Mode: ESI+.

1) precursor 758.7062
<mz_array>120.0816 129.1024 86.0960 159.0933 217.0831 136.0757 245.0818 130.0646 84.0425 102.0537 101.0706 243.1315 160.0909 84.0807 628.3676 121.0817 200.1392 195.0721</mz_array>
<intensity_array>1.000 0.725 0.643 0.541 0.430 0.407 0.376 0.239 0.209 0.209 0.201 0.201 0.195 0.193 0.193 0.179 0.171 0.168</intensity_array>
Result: Low-mass fragments fit 136.0757 C8H10NO+, 130.0646 C9H8N+, 129.1024 C6H13N2O+, 101.0706 C4H9N2O+, 86.0960 C5H12N+, 84.0807 C5H10N+. Eluted at 213 s.

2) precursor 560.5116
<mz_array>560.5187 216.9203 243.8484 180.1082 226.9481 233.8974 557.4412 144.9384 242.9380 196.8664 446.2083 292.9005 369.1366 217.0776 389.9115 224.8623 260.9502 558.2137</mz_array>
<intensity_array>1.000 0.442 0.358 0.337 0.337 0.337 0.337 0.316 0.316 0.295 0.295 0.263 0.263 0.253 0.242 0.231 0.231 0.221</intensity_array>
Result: Reads as inorganic or metal-containing ion. Confidence 0.65. Eluted at 432 s.

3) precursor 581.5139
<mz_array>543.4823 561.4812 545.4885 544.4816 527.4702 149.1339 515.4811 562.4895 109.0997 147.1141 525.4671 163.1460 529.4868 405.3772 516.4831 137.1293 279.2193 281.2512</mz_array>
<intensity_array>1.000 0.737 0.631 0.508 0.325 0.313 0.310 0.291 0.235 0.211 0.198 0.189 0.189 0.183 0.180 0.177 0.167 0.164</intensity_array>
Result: Tentative composition C36H69O5+. Eluted at 377 s.

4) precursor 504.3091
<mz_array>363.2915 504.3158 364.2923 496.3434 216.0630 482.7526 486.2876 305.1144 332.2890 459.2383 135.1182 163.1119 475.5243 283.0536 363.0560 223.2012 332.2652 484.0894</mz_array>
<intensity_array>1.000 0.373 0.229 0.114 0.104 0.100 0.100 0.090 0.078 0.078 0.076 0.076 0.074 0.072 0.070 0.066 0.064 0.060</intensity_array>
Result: Tentative composition C25H47NO7P+. Eluted at 260 s.

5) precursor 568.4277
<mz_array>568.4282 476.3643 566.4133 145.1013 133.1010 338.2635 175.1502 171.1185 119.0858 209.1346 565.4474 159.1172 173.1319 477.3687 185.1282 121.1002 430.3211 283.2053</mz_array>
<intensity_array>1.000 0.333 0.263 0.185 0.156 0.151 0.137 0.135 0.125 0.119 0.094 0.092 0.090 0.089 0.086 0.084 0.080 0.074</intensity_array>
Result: Low-mass fragments fit 173.1319 C13H17+, 145.1013 C11H13+, 133.1010 C10H13+, 119.0858 C9H11+. Eluted at 350 s.

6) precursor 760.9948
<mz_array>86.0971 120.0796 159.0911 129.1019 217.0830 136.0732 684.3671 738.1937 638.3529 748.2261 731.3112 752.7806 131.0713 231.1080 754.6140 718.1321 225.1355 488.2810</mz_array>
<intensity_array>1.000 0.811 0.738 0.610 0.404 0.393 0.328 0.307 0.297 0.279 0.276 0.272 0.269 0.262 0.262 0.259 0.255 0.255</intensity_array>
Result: Low-mass fragments fit 159.0911 C10H11N2+, 129.1019 C6H13N2O+. Eluted at 215 s.

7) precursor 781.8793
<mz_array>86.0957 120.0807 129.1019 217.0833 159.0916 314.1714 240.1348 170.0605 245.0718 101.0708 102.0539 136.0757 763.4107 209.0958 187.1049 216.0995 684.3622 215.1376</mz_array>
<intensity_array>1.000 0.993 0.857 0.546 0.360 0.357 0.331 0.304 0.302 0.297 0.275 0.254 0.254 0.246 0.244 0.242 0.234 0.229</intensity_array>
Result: Low-mass fragments fit 159.0916 C10H11N2+, 136.0757 C8H10NO+, 129.1019 C6H13N2O+, 120.0807 C8H10N+, 101.0708 C4H9N2O+, 86.0957 C5H12N+. Eluted at 214 s.

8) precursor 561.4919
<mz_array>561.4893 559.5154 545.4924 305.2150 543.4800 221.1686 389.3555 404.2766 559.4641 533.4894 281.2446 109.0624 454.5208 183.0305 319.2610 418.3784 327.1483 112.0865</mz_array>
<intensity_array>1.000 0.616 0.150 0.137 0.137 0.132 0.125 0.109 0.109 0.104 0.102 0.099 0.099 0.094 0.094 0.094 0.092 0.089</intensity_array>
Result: Losses from the precursor: H2O to 543.4800. Low-mass fragments fit 112.0865 C5H10N3+. Eluted at 387 s.

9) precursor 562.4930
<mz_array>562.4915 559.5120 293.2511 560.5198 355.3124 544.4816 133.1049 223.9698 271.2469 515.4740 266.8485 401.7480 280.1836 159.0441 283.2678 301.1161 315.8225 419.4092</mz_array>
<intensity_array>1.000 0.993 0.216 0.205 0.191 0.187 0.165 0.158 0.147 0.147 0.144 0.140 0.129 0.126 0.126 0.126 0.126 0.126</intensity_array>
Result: Losses from the precursor: H2O to 544.4816. Eluted at 390 s.

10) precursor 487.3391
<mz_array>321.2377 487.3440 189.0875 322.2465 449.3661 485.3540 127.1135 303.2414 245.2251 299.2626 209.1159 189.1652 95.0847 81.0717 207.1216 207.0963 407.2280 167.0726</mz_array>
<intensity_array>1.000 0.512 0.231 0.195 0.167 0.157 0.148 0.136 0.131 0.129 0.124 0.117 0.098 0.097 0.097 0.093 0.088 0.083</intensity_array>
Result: Unassigned. Eluted at 319 s.

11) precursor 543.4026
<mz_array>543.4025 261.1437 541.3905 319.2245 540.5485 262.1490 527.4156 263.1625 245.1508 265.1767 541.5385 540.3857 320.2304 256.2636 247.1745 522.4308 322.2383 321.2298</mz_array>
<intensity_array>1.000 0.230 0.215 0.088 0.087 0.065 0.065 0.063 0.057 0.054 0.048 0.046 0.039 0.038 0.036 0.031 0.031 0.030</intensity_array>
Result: Unknown. Eluted at 346 s.

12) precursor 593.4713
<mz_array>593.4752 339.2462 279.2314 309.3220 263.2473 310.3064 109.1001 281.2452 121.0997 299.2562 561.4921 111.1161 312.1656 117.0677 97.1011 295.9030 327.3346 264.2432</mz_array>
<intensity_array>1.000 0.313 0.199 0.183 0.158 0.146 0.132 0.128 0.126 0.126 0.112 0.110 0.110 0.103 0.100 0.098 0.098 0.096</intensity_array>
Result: Low-mass fragments fit 111.1161 C8H15+, 97.1011 C7H13+. Eluted at 386 s.

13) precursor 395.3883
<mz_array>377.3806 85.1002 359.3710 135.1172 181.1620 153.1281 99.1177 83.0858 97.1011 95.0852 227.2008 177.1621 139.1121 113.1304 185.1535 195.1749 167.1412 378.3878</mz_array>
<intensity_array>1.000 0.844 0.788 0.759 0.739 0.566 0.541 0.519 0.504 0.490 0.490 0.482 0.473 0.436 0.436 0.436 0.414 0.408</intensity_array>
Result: Tentative composition C26H51O2+. A better scan would help confirm this. Eluted at 359 s.

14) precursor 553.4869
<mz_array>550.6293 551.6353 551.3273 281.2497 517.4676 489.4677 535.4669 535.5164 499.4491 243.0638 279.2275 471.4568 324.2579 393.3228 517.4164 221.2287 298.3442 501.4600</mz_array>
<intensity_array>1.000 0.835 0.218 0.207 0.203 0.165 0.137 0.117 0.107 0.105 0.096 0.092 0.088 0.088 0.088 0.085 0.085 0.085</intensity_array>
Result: Not annotated. Eluted at 375 s.

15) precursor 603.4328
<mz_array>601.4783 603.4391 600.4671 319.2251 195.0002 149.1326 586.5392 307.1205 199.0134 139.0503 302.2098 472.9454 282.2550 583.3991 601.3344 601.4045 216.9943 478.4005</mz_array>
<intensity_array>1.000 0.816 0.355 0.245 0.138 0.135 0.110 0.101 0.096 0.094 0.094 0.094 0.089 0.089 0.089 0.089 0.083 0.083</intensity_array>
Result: Low-mass fragments fit 149.1326 C11H17+, 139.0503 C6H7N2O2+. Eluted at 373 s.

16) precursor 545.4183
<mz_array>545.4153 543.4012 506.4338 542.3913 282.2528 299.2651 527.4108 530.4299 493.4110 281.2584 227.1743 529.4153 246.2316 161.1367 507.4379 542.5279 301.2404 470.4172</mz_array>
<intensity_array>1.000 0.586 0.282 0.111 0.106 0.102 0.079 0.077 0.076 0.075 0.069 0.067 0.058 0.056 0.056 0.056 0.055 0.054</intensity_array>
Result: Tentative composition C32H58NaO5+. Another ion of the same compound would help confirm this. Eluted at 336 s.

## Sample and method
Sample origin: Homo sapiens
Instrument: maXis
Preparation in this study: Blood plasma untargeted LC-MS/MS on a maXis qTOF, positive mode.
This injection: time: 300 min after dosing; method: LC-MS/MS positive mode maXis; material: blood plasma; treatment: probe drugs (omeprazole, dextromethorphan, caffeine, midazolam); clinical group: before antibiotics
Title: INN - Drug Metabolism Blood
Accession: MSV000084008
